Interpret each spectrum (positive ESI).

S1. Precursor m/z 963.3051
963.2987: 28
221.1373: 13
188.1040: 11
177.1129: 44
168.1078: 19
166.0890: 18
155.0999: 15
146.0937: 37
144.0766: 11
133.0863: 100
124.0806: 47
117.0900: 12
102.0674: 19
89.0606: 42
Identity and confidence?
Small ions: 144.0766 C5H10N3O2+. RT 293 s.

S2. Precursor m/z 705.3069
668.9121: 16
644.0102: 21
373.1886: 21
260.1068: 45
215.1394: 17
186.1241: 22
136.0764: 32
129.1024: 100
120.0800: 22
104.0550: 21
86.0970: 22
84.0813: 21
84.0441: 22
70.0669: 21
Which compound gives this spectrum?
Small ions: 136.0764 C8H10NO+, 129.1024 C6H13N2O+, 86.0970 C5H12N+, 84.0813 C5H10N+, 84.0441 C4H6NO+. Often a marker: 136.0764 (tyrosine immonium), 86.0970 (leucine or isoleucine immonium), 84.0813 (lysine or pipecolate immonium); isomers are possible. RT 236 s.

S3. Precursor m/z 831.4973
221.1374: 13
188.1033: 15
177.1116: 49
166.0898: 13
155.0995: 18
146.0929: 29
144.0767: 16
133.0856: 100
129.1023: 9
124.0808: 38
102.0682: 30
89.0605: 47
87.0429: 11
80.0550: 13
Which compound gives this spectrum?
Small ions: 144.0767 C5H10N3O2+, 129.1023 C6H13N2O+, 89.0605 C4H9O2+. Often a marker: 89.0605 (polyethylene glycol unit); isomers are possible. RT 287 s.

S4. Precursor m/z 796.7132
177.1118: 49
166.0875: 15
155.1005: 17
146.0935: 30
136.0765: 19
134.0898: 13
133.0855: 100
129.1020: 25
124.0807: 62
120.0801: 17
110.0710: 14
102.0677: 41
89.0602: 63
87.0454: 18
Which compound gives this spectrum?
Small ions: 136.0765 C8H10NO+, 110.0710 C5H8N3+, 89.0602 C4H9O2+. Often a marker: 136.0765 (tyrosine immonium), 89.0602 (polyethylene glycol unit); isomers are possible. RT 286 s.

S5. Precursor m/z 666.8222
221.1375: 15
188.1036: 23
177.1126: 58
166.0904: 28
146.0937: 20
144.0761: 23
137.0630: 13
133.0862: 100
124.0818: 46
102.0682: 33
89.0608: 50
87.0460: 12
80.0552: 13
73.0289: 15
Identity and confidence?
Small ions: 73.0289 C3H5O2+. RT 298 s.

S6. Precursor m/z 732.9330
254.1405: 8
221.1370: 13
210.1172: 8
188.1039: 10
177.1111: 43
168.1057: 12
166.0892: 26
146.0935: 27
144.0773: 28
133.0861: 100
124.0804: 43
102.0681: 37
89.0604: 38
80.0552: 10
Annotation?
Small ions: 89.0604 C4H9O2+. Often a marker: 89.0604 (polyethylene glycol unit); isomers are possible. RT 298 s.

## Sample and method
Organism or sample type: Homo sapiens
Instrument: impact
Material: intestinal biopsy
Clinical group: inflammatory bowel disease
